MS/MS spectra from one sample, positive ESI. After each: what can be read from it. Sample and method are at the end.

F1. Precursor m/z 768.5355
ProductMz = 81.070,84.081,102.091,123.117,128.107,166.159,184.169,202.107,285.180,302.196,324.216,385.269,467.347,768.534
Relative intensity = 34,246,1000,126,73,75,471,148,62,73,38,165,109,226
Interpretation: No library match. Formula: undetermined. By mass alone: 166.159 C11H20N+, 128.107 C7H14NO+, 123.117 C9H15+, 102.091 C5H12NO+, 84.081 C5H10N+. Commonly read as 84.081 (lysine or pipecolate immonium), though other structures fit. Eluted at 2.7 min.

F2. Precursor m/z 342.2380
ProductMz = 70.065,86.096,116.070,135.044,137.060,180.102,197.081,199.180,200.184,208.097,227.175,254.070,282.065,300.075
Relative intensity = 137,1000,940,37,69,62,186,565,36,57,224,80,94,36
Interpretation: [M+H]+ of C17H31N3O4; a weak lead is Ile-Ile-Pro, CCC(C)C(N)C(=O)NC(C(=O)N1CCCC1C(=O)O)C(C)CC or something close to it. Likely class: Carboxylic acids and derivatives. Confidence 0.52. Eluted at 2.7 min.
Peaks: 70.065 C4H8N+ | 86.096 C5H12N+ | 116.070 C5H10NO2+ | 137.060 C8H9O2+ | 180.102 C10H14NO2+ (C7H18N2O2 lost) | 197.081 C10H13O4+ (C7H19N3 lost) | 199.180 C11H23N2O+ (C6H9NO3 lost) | 227.175 C12H23N2O2+ (C5H9NO2 lost)
Ranked candidates for C17H31N3O4 [M+H]+: 0.25 Ile-Ile-Pro, CCC(C)C(N)C(=O)NC(C(=O)N1CCCC1C(=O)O)C(C)CC | 0.08 Ile-Leu-Pro, CCC(C)C(N)C(=O)NC(CC(C)C)C(=O)N1CCCC1C(=O)O | 0.05 Leu-Ile-Pro, CCC(C)C(NC(=O)C(N)CC(C)C)C(=O)N1CCCC1C(=O)O | 0.05 Leu-Leu-Pro, CC(C)CC(N)C(=O)NC(CC(C)C)C(=O)N1CCCC1C(=O)O | 0.57 something else

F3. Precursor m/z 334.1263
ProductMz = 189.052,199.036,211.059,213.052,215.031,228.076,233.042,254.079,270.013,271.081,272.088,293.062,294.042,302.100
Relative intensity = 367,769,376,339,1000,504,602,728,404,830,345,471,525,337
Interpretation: Tentatively Spirostaphylotrichin X, CCC=C1C=CC(=O)C(O)C12C(=O)N(OC)C(C)(OC)C2O (C15H21NO6, [M+Na]+). This scan alone may not settle the call. Confidence 0.65. Eluted at 2.8 min.
Peaks: 189.052 C9H10NaO3+ (C6H11NO3 lost) | 199.036 C10H8NaO3+ (C5H13NO3 lost) | 211.059 C10H11O5+ (C5H10NNaO lost) | 213.052 C11H10NaO3+ (C4H11NO3 lost) | 215.031 C10H8NaO4+ (C5H13NO2 lost) | 228.076 C12H13NaO3+• | 233.042 C10H10NaO5+ (C5H11NO lost) | 272.088 C13H15NNaO4+ (C2H6O2 lost) | 302.100 C14H17NNaO5+ (CH4O lost)
Ranked candidates for C15H21NO6 [M+Na]+: 0.65 Spirostaphylotrichin X, CCC=C1C=CC(=O)C(O)C12C(=O)N(OC)C(C)(OC)C2O | 0.35 something else

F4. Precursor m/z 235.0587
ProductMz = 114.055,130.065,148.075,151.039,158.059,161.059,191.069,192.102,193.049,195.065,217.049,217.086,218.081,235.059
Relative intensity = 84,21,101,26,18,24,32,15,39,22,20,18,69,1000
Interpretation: Best ion formula, uncertain: C12H11O5+. This scan alone may not settle the call. Eluted at 2.8 min.

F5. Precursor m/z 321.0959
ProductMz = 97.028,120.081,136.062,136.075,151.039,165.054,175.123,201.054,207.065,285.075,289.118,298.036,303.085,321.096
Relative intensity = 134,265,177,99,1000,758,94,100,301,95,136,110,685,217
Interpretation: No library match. Formula: undetermined. Mass differences fit H2O to 303.085. By mass alone: 136.075 C8H10NO+, 136.062 C5H6N5+, 120.081 C8H10N+, 97.028 C5H5O2+. Commonly read as 136.062 (protonated adenine), 120.081 (phenylalanine immonium), though other structures fit. Eluted at 2.8 min.

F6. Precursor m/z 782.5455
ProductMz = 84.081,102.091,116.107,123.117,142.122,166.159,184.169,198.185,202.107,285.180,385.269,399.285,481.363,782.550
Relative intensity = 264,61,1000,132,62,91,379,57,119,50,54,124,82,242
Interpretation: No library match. Formula: undetermined. By mass alone: 166.159 C11H20N+, 142.122 C8H16NO+, 123.117 C9H15+, 116.107 C6H14NO+, 102.091 C5H12NO+, 84.081 C5H10N+. Commonly read as 84.081 (lysine or pipecolate immonium), though other structures fit. Eluted at 2.8 min.

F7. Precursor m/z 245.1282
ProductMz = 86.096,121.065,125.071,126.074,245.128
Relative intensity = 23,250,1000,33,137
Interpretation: C14H17N2O2+; most likely C14H16N2O2 as [M+H]+. No structure assigned. Confidence 0.85. Eluted at 2.8 min.
Peaks: 121.065 C8H9O+ (C6H8N2O lost) | 125.071 C6H9N2O+ (C8H8O lost) | 245.128 precursor
Ranked candidates for C14H16N2O2 [M+H]+: 0.10 Cn1cc(NC2CCCc3occc32)ccc1=O | 0.90 something else

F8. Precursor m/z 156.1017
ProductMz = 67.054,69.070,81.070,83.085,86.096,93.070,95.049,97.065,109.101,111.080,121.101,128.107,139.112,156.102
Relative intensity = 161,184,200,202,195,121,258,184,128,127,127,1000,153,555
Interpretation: [M+H]+ of C8H13NO2; a weak lead is Bemegride, CCC1(C)CC(=O)NC(=O)C1 or something close to it. Confidence 0.56. Eluted at 2.8 min.
Peaks: 67.054 C5H7+ (C3H7NO2 lost) | 69.070 C5H9+ (C3H5NO2 lost) | 81.070 C6H9+ (C2H5NO2 lost) | 83.085 C6H11+ (C2H3NO2 lost) | 86.096 C5H12N+ (C3H2O2 lost) | 93.070 C7H9+ (CH5NO2 lost) | 95.049 C6H7O+ (C2H7NO lost) | 97.065 C6H9O+ (C2H5NO lost) | 111.080 C7H11O+ (CH3NO lost) | 128.107 C7H14NO+ (CO lost) | 156.102 precursor
Ranked candidates for C8H13NO2 [M+H]+: 0.35 Bemegride, CCC1(C)CC(=O)NC(=O)C1 | 0.05 3,3-diethylpyrrolidine-2,5-dione, CCC1(CC)CC(=O)NC1=O | 0.60 something else

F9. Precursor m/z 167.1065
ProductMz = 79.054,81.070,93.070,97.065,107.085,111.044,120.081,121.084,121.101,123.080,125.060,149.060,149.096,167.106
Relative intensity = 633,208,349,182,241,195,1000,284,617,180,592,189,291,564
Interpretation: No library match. Formula: undetermined. Mass differences fit H2O to 149.096, C3H6 to 125.060, CH2O2 to 121.101, C2H4O2 to 107.085. By mass alone: 149.096 C10H13O+, 125.060 C7H9O2+, 123.080 C8H11O+, 121.101 C9H13+, 120.081 C8H10N+, 111.044 C6H7O2+, 107.085 C8H11+, 97.065 C6H9O+, 93.070 C7H9+, 81.070 C6H9+, 79.054 C6H7+. Commonly read as 120.081 (phenylalanine immonium), though other structures fit. Eluted at 2.8 min.

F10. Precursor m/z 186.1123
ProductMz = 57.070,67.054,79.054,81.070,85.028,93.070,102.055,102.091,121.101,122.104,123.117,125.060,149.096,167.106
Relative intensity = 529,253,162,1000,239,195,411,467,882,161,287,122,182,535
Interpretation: C9H16NO3+; most likely C9H15NO3 as [M+H]+. No structure assigned. This scan alone may not settle the call. Confidence 0.77. Eluted at 2.8 min.
Peaks: 57.070 C4H9+ (C5H7NO3 lost) | 67.054 C5H7+ (C4H9NO3 lost) | 79.054 C6H7+ (C3H9NO3 lost) | 81.070 C6H9+ (C3H7NO3 lost) | 85.028 C4H5O2+ (C5H11NO lost) | 93.070 C7H9+ (C2H7NO3 lost) | 102.055 C4H8NO2+ (C5H8O lost) | 102.091 C5H12NO+ (C4H4O2 lost) | 125.060 C7H9O2+ (C2H7NO lost)
Ranked candidates for C9H15NO3 [M+H]+: 0.06 CC(=O)CC(=O)NC(=O)CC(C)C (in silico) | 0.05 2-methyl-N-(3-oxobutanoyl)butanamide, CCC(C)C(=O)NC(=O)CC(C)=O | 0.04 N-(3-oxobutanoyl)pentanamide, CCCCC(=O)NC(=O)CC(C)=O | 0.85 something else

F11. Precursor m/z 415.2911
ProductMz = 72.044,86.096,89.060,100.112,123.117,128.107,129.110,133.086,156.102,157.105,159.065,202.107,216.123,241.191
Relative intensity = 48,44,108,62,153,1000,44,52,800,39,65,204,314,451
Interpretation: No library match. Tentative formulas, best first: C20H39N4O5+, score 0.53. If right, neutral C20H38N4O5, [M+H]+. If C20H39N4O5+: peaks explained: 241.191 C13H25N2O2+, 216.123 C10H18NO4+, 202.107 C9H16NO4+, 159.065 C7H11O4+, 156.102 C8H14NO2+, 128.107 C7H14NO+, 123.117 C9H15+, 100.112 C6H14N+, 86.096 C5H12N+, 72.044 C3H6NO+. Eluted at 2.8 min.

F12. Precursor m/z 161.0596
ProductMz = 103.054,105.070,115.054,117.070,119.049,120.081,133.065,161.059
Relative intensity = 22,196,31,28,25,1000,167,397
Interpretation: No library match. Formula: undetermined. Mass differences fit CO to 133.065. By mass alone: 105.070 C8H9+. Eluted at 2.8 min.

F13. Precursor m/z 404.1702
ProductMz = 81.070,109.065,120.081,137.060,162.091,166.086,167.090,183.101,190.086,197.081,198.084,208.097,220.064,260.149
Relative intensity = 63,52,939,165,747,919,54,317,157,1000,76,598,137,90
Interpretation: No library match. Formula: undetermined. By mass alone: 137.060 C8H9O2+, 120.081 C8H10N+, 109.065 C7H9O+, 81.070 C6H9+. Commonly read as 120.081 (phenylalanine immonium), though other structures fit. Eluted at 2.8 min.

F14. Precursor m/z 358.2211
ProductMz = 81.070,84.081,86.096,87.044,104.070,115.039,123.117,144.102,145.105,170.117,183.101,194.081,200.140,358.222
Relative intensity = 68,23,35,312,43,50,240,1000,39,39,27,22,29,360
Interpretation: C18H32NO6+; most likely C18H31NO6 as [M+H]+. No structure assigned. Confidence 0.71. Eluted at 2.8 min.
Peaks: 81.070 C6H9+ | 87.044 C4H7O2+ | 104.070 C4H10NO2+ | 115.039 C5H7O3+ | 123.117 C9H15+ | 144.102 C7H14NO2+ | 358.222 precursor

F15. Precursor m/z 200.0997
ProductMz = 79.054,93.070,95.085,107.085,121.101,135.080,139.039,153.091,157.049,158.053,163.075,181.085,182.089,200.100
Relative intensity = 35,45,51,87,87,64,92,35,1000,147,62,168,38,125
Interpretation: C10H15O4+; most likely C10H14O4 as [M+H]+. No structure assigned. What was isolated is the M+1 isotope of that ion. Confidence 0.92. Eluted at 2.8 min.

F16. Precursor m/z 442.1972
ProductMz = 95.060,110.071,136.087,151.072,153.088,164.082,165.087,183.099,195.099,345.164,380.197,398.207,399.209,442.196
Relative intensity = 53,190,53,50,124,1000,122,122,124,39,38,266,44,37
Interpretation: C23H28N3O6+; most likely C23H27N3O6 as [M+H]+. No structure assigned. Confidence 0.85. Eluted at 2.8 min.
Peaks: 95.060 C5H7N2+ | 110.071 C5H8N3+ | 136.087 C7H10N3+ | 164.082 C8H10N3O+ | 183.099 C8H13N3O2+• | 398.207 C22H28N3O4+ (CO2 lost) | 442.196 precursor

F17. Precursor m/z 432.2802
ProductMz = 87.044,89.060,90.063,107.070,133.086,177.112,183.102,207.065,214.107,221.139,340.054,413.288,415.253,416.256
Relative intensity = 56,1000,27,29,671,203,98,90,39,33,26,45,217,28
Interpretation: [M+NH4]+ of C18H38O10, probably Nonaethylene glycol, OCCOCCOCCOCCOCCOCCOCCOCCOCCO. Likely class: Organooxygen compounds. Confidence 0.86. Eluted at 2.9 min.
Peaks: 87.044 C4H7O2+ | 89.060 C4H9O2+ (piece *CCOCCO) | 133.086 C6H13O3+ (piece *CCOCCOCCO) | 177.112 C8H17O4+ (piece *CCOCCOCCOCCO) | 183.102 C10H15O3+ | 207.065 C11H11O4+ | 415.253 C18H39O10+ (NH3 lost)
Ranked candidates for C18H38O10 [M+NH4]+: 0.86 Nonaethylene glycol, OCCOCCOCCOCCOCCOCCOCCOCCOCCO | 0.14 something else

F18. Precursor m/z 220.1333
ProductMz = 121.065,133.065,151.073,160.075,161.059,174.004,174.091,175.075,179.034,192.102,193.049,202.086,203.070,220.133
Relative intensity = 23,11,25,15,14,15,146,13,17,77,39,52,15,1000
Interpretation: Best ion formula, uncertain: C13H18NO2+. Confidence 0.61. Eluted at 2.9 min.
Peaks: 121.065 C8H9O+ (C5H9NO lost) | 133.065 C9H9O+ (C4H9NO lost) | 160.075 C10H10NO+ (C3H8O lost) | 161.059 C10H9O2+ (C3H9N lost) | 174.091 C11H12NO+ (C2H6O lost) | 175.075 C11H11O2+ (C2H7N lost) | 192.102 C11H14NO2+ (C2H4 lost) | 220.133 precursor

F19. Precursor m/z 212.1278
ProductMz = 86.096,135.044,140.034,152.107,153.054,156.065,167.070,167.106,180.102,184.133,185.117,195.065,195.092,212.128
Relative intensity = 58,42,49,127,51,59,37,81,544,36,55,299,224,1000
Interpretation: C11H18NO3+; most likely C11H17NO3 as [M+H]+. No structure assigned. Confidence 0.84. Eluted at 2.9 min.
Peaks: 86.096 C5H12N+ (C6H6O3 lost) | 135.044 C8H7O2+ (C3H11NO lost) | 140.034 C6H6NO3+ (C5H12 lost) | 152.107 C9H14NO+ (C2H4O2 lost) | 153.054 C8H9O3+ (C3H9N lost) | 156.065 C7H10NO3+ (C4H8 lost) | 167.070 C9H11O3+ (C2H7N lost) | 167.106 C10H15O2+ (CH3NO lost) | 180.102 C10H14NO2+ (CH4O lost) | 184.133 C10H18NO2+ (CO lost) | 185.117 C10H17O3+ (HCN lost) | 212.128 precursor

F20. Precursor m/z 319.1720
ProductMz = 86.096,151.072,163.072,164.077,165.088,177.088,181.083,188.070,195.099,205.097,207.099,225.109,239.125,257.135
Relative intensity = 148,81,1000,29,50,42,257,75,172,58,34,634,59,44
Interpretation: [M+H]+ of C11H22N6O5; a weak lead is COCN(CO)c1nc(NCO)nc(N(COC)COC)n1 or something close to it. Confidence 0.52. Eluted at 2.9 min.
Peaks: 86.096 C5H12N+ | 163.072 C6H7N6+ (C5H16O5 lost) | 165.088 C6H9N6+ (C5H14O5 lost) | 225.109 C8H13N6O2+ (C3H10O3 lost) | 239.125 C9H15N6O2+ (C2H8O3 lost) | 257.135 C9H17N6O3+ (C2H6O2 lost)
Ranked candidates for C11H22N6O5 [M+H]+: 0.30 COCN(CO)c1nc(NCO)nc(N(COC)COC)n1 | 0.24 COCNc1nc(N(CO)COC)nc(N(CO)COC)n1 | 0.46 something else

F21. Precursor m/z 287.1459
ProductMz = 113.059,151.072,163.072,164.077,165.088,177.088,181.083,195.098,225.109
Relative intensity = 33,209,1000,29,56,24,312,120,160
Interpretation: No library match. Formula: undetermined. Eluted at 2.9 min.

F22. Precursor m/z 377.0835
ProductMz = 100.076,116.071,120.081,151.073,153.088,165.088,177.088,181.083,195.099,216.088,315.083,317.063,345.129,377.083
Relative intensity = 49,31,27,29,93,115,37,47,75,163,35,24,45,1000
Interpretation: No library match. Formula: undetermined. Mass differences fit C2H4O2 to 317.063. By mass alone: 120.081 C8H10N+, 116.071 C5H10NO2+, 100.076 C5H10NO+. Commonly read as 120.081 (phenylalanine immonium), though other structures fit. Eluted at 2.9 min.

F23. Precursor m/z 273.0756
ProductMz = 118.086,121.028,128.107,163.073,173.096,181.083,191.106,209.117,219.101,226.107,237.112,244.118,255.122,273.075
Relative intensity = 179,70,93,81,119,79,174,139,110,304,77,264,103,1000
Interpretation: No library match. Formula: undetermined. By mass alone: 128.107 C7H14NO+, 118.086 C5H12NO2+. Eluted at 2.9 min.

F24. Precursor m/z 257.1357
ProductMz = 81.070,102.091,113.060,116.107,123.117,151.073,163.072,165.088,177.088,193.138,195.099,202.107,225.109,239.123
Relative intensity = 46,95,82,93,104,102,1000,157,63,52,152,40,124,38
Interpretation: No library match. Tentative formulas, best first: C11H22NaO5+, score 0.09. Mass differences fit CH4O to 225.109. By mass alone: 116.107 C6H14NO+, 102.091 C5H12NO+. Eluted at 2.9 min.

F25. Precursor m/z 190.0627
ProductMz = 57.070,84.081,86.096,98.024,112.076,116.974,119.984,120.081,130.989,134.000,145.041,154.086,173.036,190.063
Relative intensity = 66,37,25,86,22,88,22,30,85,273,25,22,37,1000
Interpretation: C8H13ClNO2+; most likely C8H12ClNO2 as [M+H]+. No structure assigned. Confidence 0.86. Eluted at 2.9 min.
Peaks: 57.070 C4H9+ (C4H4ClNO2 lost) | 84.081 C5H10N+ (C3H3ClO2 lost) | 86.096 C5H12N+ (C3HClO2 lost) | 98.024 C4H4NO2+ (C4H9Cl lost) | 112.076 C6H10NO+ (C2H3ClO lost) | 116.974 C4H2ClO2+ (C4H11N lost) | 119.984 C3H3ClNO2+ (C5H10 lost) | 120.081 C8H10N+ (H3ClO2 lost) | 130.989 C5H4ClO2+ (C3H9N lost) | 134.000 C4H5ClNO2+ (C4H8 lost) | 145.041 C7H10ClO+ (CH3NO lost) | 154.086 C8H12NO2+ (HCl lost) | 173.036 C8H10ClO2+ (NH3 lost) | 190.063 precursor

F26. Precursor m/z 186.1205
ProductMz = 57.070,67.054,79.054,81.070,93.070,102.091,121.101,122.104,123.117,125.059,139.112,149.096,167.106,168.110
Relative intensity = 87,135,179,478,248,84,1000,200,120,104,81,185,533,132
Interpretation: C10H17O3+; most likely C10H16O3 as [M+H]+. No structure assigned. What was isolated is the M+1 isotope of that ion. Confidence 0.88. Eluted at 2.9 min.

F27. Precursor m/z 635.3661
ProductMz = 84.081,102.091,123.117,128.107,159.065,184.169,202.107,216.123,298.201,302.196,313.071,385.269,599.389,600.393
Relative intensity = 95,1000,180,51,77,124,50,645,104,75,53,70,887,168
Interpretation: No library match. Formula: undetermined. Mass differences fit HCl to 599.389. By mass alone: 159.065 C7H11O4+, 128.107 C7H14NO+, 123.117 C9H15+, 102.091 C5H12NO+, 84.081 C5H10N+. Eluted at 2.9 min.

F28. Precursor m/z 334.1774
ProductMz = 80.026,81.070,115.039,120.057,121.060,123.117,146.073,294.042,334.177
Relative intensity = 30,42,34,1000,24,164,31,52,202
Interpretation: C16H29ClNO4+; most likely C16H28ClNO4 as [M+H]+. No structure assigned. Confidence 0.77. Eluted at 2.9 min.
Peaks: 81.070 C6H9+ | 120.057 C5H11ClN+ | 123.117 C9H15+ | 334.177 precursor
Ranked candidates for C16H28ClNO4 [M+H]+: 0.14 CC1(C)CC(OC(=O)CCCC(=O)O)CC(C)(C)N1CCCl (in silico) | 0.86 something else

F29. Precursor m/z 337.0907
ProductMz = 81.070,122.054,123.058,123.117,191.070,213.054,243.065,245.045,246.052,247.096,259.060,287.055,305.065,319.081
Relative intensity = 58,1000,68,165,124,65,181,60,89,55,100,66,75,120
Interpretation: C16H17O8+; most likely C16H16O8 as [M+H]+. No structure assigned. Much of the strong signal is not assigned to this ion. Eluted at 2.9 min.

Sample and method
Instrument: Q Exactive
Preparation in this study: 3 weeks solid Cheerios culture, ethyl acetate extraction, resuspended in 9:1 methanol-water with sulfadimethoxine; Vanquish C18 (Kinetex) reverse phase, Q Exactive Plus, positive ESI.
Run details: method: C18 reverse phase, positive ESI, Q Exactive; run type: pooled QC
Title: Chemical and Genetic Fungal Diversity
